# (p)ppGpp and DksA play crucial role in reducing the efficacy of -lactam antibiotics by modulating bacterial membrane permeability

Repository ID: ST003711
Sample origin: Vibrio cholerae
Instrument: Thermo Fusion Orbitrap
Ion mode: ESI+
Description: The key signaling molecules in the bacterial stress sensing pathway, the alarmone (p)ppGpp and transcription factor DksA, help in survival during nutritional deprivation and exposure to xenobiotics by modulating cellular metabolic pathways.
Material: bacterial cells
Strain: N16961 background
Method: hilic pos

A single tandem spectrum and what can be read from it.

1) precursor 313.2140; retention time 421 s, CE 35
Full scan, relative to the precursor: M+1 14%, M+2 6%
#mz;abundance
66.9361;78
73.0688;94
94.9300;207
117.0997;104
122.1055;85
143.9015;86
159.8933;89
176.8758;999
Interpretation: Composition C16H34KO3+; not identified further. This ion alone may not settle the call. Some main peaks are unassigned, so the spectrum may be mixed.
